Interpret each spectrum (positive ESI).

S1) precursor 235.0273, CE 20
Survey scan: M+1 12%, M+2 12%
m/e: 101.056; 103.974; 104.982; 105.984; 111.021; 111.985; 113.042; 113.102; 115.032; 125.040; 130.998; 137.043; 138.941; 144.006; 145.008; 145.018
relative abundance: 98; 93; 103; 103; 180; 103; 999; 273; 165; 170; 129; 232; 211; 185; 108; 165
label: -; -; C3H5S2+; -; -; -; C6H9S+; -; -; C7H9S+; C5H7S2+; C8H9S+; -; -; -; -
Assignment: Likely formula C9H14OS3 ([M+H]+, ion C9H15OS3+). This scan alone may not settle the call. tR 0.4 min.
Structure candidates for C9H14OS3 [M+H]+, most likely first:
- 37% Ajoene, C=CCSSC=CC[S+]([O-])CC=C
- 6% 4-prop-2-enyl-3-prop-2-enylsulfinyldithiolane, C=CCC1CSSC1S(=O)CC=C
- 57% other

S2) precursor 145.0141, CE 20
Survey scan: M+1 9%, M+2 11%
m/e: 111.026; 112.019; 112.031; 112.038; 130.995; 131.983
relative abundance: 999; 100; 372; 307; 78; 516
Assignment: Ion formula C6H9S2+; adduct and structure open. This scan alone may not settle the call. Much of the strong signal is not assigned to this ion. tR 0.4 min.

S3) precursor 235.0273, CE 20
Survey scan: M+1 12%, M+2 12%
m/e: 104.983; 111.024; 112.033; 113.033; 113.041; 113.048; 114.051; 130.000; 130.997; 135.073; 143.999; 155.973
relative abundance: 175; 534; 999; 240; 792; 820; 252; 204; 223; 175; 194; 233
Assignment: Ion formula probably C9H15OS3+. This scan alone may not settle the call. tR 0.4 min.

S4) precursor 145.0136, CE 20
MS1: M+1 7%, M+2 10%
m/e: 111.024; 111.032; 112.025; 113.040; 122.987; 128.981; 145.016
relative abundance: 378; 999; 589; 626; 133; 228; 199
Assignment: Ion formula probably C6H9S2+. Possibly formed in the source. Much of the strong signal is not assigned to this ion. tR 0.4 min.

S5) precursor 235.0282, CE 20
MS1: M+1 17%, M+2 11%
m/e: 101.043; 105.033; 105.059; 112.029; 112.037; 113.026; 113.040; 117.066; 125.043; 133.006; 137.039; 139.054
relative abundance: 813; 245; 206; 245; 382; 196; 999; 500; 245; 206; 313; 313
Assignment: Ion formula probably C9H15OS3+. This scan alone may not settle the call. tR 0.4 min.

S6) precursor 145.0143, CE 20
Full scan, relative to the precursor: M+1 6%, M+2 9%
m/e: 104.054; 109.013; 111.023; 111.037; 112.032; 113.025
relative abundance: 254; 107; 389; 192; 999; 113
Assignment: Ion formula C6H9S2+; adduct and structure open. This scan alone may not settle the call. Much of the strong signal is not assigned to this ion. tR 0.4 min.

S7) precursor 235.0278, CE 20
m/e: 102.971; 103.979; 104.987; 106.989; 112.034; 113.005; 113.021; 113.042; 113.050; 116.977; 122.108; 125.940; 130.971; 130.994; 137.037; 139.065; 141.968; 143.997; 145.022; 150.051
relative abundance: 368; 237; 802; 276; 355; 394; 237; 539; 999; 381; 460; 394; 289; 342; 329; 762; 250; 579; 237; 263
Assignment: Ion formula probably C9H15OS3+. This scan alone may not settle the call. Much of the strong signal is not assigned to this ion. tR 0.4 min.

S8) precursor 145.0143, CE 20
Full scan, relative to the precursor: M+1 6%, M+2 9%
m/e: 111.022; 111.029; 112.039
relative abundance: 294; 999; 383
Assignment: Ion formula probably C6H9S2+. This scan alone may not settle the call. Much of the strong signal is not assigned to this ion. tR 0.4 min.

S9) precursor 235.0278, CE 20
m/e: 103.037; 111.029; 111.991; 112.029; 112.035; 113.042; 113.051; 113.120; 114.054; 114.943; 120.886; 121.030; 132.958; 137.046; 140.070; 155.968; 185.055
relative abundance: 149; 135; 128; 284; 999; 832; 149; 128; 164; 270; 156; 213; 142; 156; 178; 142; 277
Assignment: Ion formula probably C9H15OS3+. This scan alone may not settle the call. Much of the strong signal is not assigned to this ion. tR 0.4 min.

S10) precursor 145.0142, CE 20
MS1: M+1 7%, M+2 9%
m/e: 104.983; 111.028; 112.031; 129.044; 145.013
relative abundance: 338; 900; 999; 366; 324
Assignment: Ion formula C6H9S2+; adduct and structure open. This scan alone may not settle the call. Much of the strong signal is not assigned to this ion. tR 0.4 min.

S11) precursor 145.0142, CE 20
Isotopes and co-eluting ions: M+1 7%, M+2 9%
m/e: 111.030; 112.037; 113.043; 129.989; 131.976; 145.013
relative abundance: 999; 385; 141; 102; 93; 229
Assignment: Ion formula probably C6H9S2+. This scan alone may not settle the call. Much of the strong signal is not assigned to this ion. tR 0.4 min.

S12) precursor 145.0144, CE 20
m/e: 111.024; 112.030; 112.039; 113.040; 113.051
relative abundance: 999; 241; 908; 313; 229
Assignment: Ion formula probably C6H9S2+. This scan alone may not settle the call. Much of the strong signal is not assigned to this ion. tR 0.4 min.

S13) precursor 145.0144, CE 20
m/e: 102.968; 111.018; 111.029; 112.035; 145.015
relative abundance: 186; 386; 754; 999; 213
label: C3H3S2+; -; -; -; C6H9S2+ (precursor)
Assignment: Likely formula C6H8S2 ([M+H]+, ion C6H9S2+). This scan alone may not settle the call. tR 0.4 min.
Structure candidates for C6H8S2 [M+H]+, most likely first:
- 9% cyclohexane-1,4-dithione, S=C1CCC(=S)CC1
- 9% 2,4-dimethylthiophene-3-thiol, Cc1csc(C)c1S
- 82% other

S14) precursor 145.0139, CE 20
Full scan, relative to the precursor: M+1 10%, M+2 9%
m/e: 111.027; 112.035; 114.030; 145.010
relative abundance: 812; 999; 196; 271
label: C6H7S+; -; -; -
Assignment: Likely formula C6H8S2 ([M+H]+, ion C6H9S2+). tR 0.4 min.
Structure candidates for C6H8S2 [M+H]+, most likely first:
- 15% 3-ethenyl-3,6-dihydrodithiine, C=CC1C=CCSS1
- 5% 3-ethenyl-3,4-dihydrodithiine, C=CC1CC=CSS1
- 5% 2-methyl-5H-1,4-dithiepine, CC1=CSCC=CS1
- 75% other

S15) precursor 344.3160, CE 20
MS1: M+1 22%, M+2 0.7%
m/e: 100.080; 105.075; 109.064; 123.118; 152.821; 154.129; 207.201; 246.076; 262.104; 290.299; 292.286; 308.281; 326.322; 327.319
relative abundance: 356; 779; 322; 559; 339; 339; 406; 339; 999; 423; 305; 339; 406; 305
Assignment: Ion formula probably C20H42NO3+. This scan alone may not settle the call. Much of the strong signal is not assigned to this ion. tR 1.6 min.

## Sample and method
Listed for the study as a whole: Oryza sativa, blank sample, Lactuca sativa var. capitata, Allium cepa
MS platform: Waters Xevo G2 Q-Tof
Run details: tissue: bulb; organism: Allium cepa
Data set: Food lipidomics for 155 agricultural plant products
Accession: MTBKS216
